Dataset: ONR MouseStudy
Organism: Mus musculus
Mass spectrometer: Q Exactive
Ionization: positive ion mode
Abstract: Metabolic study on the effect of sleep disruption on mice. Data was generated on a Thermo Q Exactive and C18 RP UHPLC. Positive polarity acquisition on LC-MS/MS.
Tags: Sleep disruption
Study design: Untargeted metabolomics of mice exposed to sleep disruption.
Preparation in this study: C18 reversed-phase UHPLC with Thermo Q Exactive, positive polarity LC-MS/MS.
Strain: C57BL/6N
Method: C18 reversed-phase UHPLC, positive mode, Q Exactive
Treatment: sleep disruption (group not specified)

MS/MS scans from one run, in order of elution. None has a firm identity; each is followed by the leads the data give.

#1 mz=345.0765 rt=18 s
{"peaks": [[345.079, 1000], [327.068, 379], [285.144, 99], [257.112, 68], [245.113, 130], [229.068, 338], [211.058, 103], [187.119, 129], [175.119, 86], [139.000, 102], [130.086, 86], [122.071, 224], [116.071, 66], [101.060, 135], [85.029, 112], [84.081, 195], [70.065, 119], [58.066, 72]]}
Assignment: [M+H]+ of C15H18Cl2N2O3; best candidate, uncertain: O=C1NCC2(CCN(CC(O)c3ccc(Cl)c(Cl)c3)CC2)O1. (p = 0.50).
Fragment ions: 58.066: C3H8N+ | 70.065: C4H8N+ | 84.081: C5H10N+ | 85.029: C4H5O2+ | 101.060: C5H9O2+ | 116.071: C5H10NO2+ | 130.086: C6H12NO2+ | 327.068: C15H17Cl2N2O2+ loss of H2O | 345.079: C15H19Cl2N2O3+ precursor
Ranked candidates for C15H18Cl2N2O3 [M+H]+: O=C1NCC2(CCN(CC(O)c3ccc(Cl)c(Cl)c3)CC2)O1 (50%) | not listed (50%)

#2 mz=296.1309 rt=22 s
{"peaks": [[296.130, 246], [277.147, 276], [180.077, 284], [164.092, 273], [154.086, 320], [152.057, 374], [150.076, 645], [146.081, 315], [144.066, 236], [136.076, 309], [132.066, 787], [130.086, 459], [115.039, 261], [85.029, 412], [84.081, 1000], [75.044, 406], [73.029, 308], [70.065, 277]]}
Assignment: Small ions: 146.081 C6H12NO3+, 144.066 C6H10NO3+, 132.066 C5H10NO3+, 115.039 C5H7O3+, 85.029 C4H5O2+, 84.081 C5H10N+, 75.044 C3H7O2+, 73.029 C3H5O2+, 70.065 C4H8N+.

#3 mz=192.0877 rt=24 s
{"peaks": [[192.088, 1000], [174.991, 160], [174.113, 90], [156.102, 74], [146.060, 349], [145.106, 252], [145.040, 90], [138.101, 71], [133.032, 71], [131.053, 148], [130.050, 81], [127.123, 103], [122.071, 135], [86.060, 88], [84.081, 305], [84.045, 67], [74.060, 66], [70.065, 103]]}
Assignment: Best ion formula, uncertain: C7H14NO5+. This scan alone may not settle the call.

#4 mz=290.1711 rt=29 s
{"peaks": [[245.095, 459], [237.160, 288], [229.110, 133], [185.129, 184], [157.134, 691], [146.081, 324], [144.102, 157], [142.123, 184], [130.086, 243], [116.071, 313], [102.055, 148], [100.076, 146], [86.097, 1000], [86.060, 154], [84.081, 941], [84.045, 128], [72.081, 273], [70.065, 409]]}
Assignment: Best ion formula, uncertain: C12H24N3O5+. (p = 0.55).
Fragment ions: 70.065: C4H8N+ | 72.081: C4H10N+ | 84.045: C4H6NO+ | 84.081: C5H10N+ | 86.060: C4H8NO+ | 86.097: C5H12N+ | 100.076: C5H10NO+ | 102.055: C4H8NO2+ | 116.071: C5H10NO2+ | 130.086: C6H12NO2+ | 142.123: C8H16NO+ | 144.102: C7H14NO2+ | 146.081: C6H12NO3+ | 157.134: C8H17N2O+ | 185.129: C9H17N2O2+
Ranked candidates for C12H23N3O5 [M+H]+: Ile-Ala-Ser, CCC(C)C(N)C(=O)NC(C)C(=O)NC(CO)C(=O)O (6%) | Leu-Ala-Ser, CC(C)CC(N)C(=O)NC(C)C(=O)NC(CO)C(=O)O (4%) | not listed (90%)

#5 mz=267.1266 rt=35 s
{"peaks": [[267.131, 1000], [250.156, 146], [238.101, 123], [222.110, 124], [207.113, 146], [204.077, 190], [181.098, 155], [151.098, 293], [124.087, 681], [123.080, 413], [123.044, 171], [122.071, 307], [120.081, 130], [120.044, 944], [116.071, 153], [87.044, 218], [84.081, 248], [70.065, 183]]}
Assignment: Small ions: 120.081 C8H10N+, 87.044 C4H7O2+, 84.081 C5H10N+, 70.065 C4H8N+.

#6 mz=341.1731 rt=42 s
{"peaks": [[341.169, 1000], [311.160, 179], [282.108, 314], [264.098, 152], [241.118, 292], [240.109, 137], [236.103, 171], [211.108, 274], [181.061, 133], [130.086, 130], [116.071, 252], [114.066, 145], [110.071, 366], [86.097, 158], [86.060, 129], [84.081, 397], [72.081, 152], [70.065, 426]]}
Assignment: Small ions: 116.071 C5H10NO2+, 86.097 C5H12N+, 86.060 C4H8NO+, 84.081 C5H10N+, 72.081 C4H10N+, 70.065 C4H8N+.

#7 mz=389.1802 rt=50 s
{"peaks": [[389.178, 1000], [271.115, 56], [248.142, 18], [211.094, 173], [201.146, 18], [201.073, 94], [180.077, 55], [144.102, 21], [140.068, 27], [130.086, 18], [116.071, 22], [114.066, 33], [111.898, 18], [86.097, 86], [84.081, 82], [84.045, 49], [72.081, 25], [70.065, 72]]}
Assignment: Small ions: 116.071 C5H10NO2+, 86.097 C5H12N+, 84.081 C5H10N+, 84.045 C4H6NO+, 72.081 C4H10N+, 70.065 C4H8N+.

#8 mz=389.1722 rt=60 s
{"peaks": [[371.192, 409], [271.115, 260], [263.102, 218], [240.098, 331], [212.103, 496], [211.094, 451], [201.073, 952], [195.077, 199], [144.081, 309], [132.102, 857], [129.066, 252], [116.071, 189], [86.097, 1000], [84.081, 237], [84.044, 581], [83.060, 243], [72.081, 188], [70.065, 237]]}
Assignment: Small ions: 144.081 C10H10N+, 116.071 C5H10NO2+, 86.097 C5H12N+, 84.081 C5H10N+, 84.044 C4H6NO+, 83.060 C4H7N2+, 72.081 C4H10N+, 70.065 C4H8N+.

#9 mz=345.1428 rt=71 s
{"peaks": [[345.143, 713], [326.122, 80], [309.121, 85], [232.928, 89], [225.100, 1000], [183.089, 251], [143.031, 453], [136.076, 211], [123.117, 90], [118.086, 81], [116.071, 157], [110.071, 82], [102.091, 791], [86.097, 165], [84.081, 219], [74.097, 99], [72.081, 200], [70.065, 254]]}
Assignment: Likely formula C16H22N2O5 ([M+Na]+, ion C16H22N2NaO5+). This ion alone may not settle the call. (p = 0.89).
Fragment ions: 70.065: C4H8N+ | 72.081: C4H10N+ | 74.097: C4H12N+ | 84.081: C5H10N+ | 86.097: C5H12N+ | 102.091: C5H12NO+ | 116.071: C5H10NO2+ | 118.086: C5H12NO2+ | 123.117: C9H15+ | 136.076: C8H10NO+ | 143.031: C4H8NaO4+ | 183.089: C10H12N2Na+ | 225.100: C12H14N2NaO+ | 345.143: C16H22N2NaO5+ precursor

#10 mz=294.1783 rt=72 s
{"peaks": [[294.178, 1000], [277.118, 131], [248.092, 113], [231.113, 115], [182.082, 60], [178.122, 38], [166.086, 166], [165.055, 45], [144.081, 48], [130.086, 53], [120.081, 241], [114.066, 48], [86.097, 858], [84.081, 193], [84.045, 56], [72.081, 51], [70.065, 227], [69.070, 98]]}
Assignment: Small ions: 86.097 C5H12N+, 84.081 C5H10N+, 84.045 C4H6NO+, 72.081 C4H10N+, 70.065 C4H8N+, 69.070 C5H9+.

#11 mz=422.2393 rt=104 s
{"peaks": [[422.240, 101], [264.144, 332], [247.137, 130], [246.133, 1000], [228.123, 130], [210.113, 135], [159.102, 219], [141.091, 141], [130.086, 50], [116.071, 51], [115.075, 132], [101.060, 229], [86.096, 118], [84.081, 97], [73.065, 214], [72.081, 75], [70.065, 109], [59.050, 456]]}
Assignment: Best ion formula, uncertain: C19H36NO9+. This scan alone may not settle the call. (p = 0.81).
Fragment ions: 59.050: C3H7O+ | 73.065: C4H9O+ | 101.060: C5H9O2+ | 115.075: C6H11O2+ | 141.091: C8H13O2+ | 159.102: C8H15O3+ | 210.113: C11H16NO3+ | 228.123: C11H18NO4+ | 246.133: C11H20NO5+ | 264.144: C11H22NO6+ | 422.240: C19H36NO9+ precursor

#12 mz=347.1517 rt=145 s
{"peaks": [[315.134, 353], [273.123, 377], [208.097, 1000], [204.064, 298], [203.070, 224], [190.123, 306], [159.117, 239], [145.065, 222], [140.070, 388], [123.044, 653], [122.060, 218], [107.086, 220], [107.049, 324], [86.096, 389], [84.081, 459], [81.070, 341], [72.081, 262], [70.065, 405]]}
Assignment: Small ions: 159.117 C12H15+, 107.086 C8H11+, 86.096 C5H12N+, 84.081 C5H10N+, 81.070 C6H9+, 72.081 C4H10N+, 70.065 C4H8N+.

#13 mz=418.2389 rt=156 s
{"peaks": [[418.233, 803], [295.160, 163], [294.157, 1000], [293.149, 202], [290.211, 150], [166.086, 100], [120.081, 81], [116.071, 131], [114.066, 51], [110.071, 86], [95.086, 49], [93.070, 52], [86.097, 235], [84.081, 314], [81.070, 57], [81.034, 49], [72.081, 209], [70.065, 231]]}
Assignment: Small ions: 120.081 C8H10N+, 116.071 C5H10NO2+, 93.070 C7H9+, 86.097 C5H12N+, 84.081 C5H10N+, 81.070 C6H9+, 72.081 C4H10N+, 70.065 C4H8N+.

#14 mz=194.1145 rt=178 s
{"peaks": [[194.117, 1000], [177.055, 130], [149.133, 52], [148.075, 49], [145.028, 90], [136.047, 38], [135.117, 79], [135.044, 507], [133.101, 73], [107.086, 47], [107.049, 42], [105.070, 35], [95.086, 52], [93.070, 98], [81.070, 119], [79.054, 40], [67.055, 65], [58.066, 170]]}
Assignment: Small ions: 135.117 C10H15+, 95.086 C7H11+, 81.070 C6H9+, 67.055 C5H7+, 58.066 C3H8N+.

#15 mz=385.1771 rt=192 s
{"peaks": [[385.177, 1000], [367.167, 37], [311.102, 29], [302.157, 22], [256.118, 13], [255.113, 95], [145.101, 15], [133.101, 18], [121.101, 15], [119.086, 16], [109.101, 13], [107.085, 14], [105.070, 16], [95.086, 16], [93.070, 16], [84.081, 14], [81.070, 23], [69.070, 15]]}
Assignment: Neutral losses: H2O to 367.167. Small ions: 145.101 C11H13+, 119.086 C9H11+, 109.101 C8H13+, 107.085 C8H11+, 105.070 C8H9+, 95.086 C7H11+, 93.070 C7H9+, 84.081 C5H10N+, 81.070 C6H9+, 69.070 C5H9+. Tentative formulas, best first: C21H25N2O5+ (score 0.41, explains 95%).

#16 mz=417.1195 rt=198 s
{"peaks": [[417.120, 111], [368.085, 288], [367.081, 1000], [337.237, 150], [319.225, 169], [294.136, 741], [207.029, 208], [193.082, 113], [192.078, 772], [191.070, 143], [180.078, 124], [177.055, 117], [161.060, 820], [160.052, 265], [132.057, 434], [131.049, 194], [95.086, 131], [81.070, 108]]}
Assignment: [M+H]+ of C21H20O9; a weak lead is Clemiscosin D, COc1cc(C2Oc3c(c(OC)cc4ccc(=O)oc34)OC2CO)cc(OC)c1O or something close to it. (p = 0.52).
Fragment ions: 81.070: C6H9+ | 95.086: C7H11+ | 131.049: C9H7O+ | 132.057: C9H8O+• | 160.052: C10H8O2+• | 161.060: C10H9O2+ | 177.055: C10H9O3+ | 180.078: C10H12O3+• | 191.070: C11H11O3+ | 192.078: C11H12O3+• | 207.029: C10H7O5+ | 367.081: C20H15O7+ loss of CH6O2 | 417.120: C21H21O9+ precursor
Ranked candidates for C21H20O9 [M+H]+: Cleomiscosin C, COc1cc(C2Oc3c(OC)cc4ccc(=O)oc4c3OC2CO)cc(OC)c1O (30%) | Clemiscosin D, COc1cc(C2Oc3c(c(OC)cc4ccc(=O)oc34)OC2CO)cc(OC)c1O (14%) | Aleuritin, COc1cc(C2Oc3c(OC)cc4oc(=O)ccc4c3OC2CO)cc(OC)c1O (5%) | not listed (51%)

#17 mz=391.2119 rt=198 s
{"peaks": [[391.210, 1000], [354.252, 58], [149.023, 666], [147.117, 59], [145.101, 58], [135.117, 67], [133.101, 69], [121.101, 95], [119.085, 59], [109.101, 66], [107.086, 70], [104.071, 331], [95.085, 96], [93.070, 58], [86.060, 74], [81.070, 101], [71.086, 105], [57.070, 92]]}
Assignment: Likely formula C20H32O6 ([M+Na]+, ion C20H32NaO6+). This scan alone may not settle the call. (p = 0.83).
Fragment ions: 57.070: C4H9+ | 71.086: C5H11+ | 81.070: C6H9+ | 93.070: C7H9+ | 95.085: C7H11+ | 107.086: C8H11+ | 109.101: C8H13+ | 119.085: C9H11+ | 135.117: C10H15+ | 145.101: C11H13+ | 147.117: C11H15+ | 149.023: C8H5O3+ | 391.210: C20H32NaO6+ precursor
Ranked candidates for C20H32O6 [M+Na]+: CCCCCC(O)C=CC1OC2OCC(O2)C1CC=CCCCC(=O)O (20%) | CCCCCC(C=CC1OC2CC(O2)C1CC=CCCCC(=O)O)OO (5%) | not listed (75%)

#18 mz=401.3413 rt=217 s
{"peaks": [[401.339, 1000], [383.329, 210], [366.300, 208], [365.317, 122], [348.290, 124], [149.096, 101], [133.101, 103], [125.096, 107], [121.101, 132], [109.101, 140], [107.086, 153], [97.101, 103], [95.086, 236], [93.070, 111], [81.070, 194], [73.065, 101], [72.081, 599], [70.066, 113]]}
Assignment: Small ions: 109.101 C8H13+, 107.086 C8H11+, 97.101 C7H13+, 95.086 C7H11+, 93.070 C7H9+, 81.070 C6H9+, 72.081 C4H10N+, 70.066 C4H8N+.

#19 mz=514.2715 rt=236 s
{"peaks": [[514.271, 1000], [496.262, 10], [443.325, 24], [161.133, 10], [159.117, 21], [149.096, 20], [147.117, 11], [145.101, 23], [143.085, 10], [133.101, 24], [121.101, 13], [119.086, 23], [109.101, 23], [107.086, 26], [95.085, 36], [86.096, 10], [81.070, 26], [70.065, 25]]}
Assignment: Neutral losses: H2O to 496.262. Small ions: 161.133 C12H17+, 159.117 C12H15+, 147.117 C11H15+, 145.101 C11H13+, 143.085 C11H11+, 119.086 C9H11+, 109.101 C8H13+, 107.086 C8H11+, 95.085 C7H11+, 86.096 C5H12N+, 81.070 C6H9+, 70.065 C4H8N+.

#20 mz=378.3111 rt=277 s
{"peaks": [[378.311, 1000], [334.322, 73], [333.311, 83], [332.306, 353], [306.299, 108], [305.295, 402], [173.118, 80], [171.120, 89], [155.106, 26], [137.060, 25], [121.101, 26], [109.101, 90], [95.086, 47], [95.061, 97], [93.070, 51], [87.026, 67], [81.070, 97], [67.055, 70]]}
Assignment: Likely formula C22H39N3O2 ([M+H]+, ion C22H40N3O2+). (p = 0.78).
Fragment ions: 67.055: C5H7+ | 81.070: C6H9+ | 93.070: C7H9+ | 95.061: C5H7N2+ | 95.086: C7H11+ | 109.101: C8H13+ | 137.060: C8H9O2+ | 155.106: C9H15O2+ | 305.295: C20H37N2+ loss of C2H3NO2 | 332.306: C21H38N3+ loss of CH2O2 | 334.322: C21H40N3+ loss of CO2 | 378.311: C22H40N3O2+ precursor

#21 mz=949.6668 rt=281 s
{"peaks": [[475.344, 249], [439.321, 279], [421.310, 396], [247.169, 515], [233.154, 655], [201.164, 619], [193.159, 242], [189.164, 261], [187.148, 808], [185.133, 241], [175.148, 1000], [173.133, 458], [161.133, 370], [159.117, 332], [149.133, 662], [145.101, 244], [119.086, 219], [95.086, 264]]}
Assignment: Small ions: 173.133 C13H17+, 161.133 C12H17+, 159.117 C12H15+, 149.133 C11H17+, 145.101 C11H13+, 119.086 C9H11+, 95.086 C7H11+.

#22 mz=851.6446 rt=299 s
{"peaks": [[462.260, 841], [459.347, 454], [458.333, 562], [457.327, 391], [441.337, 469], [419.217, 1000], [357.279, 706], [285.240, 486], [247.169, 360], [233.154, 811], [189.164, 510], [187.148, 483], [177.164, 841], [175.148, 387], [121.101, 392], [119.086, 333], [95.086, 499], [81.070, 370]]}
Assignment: Small ions: 119.086 C9H11+, 95.086 C7H11+, 81.070 C6H9+.

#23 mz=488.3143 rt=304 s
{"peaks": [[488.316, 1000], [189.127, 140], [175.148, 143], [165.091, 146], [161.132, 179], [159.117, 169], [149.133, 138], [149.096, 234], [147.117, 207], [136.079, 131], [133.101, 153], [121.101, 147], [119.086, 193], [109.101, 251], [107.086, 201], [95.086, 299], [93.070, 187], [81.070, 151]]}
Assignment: Best ion formula, uncertain: C27H47NNaO3S+. This ion alone may not settle the call. (p = 0.57).
Fragment ions: 81.070: C6H9+ | 93.070: C7H9+ | 95.086: C7H11+ | 107.086: C8H11+ | 109.101: C8H13+ | 119.086: C9H11+ | 136.079: C5H14NOS+ | 147.117: C11H15+ | 149.096: C10H13O+ | 149.133: C11H17+ | 159.117: C12H15+ | 161.132: C12H17+ | 165.091: C10H13O2+ | 175.148: C13H19+ | 189.127: C13H17O+ | 488.316: C27H47NNaO3S+ precursor
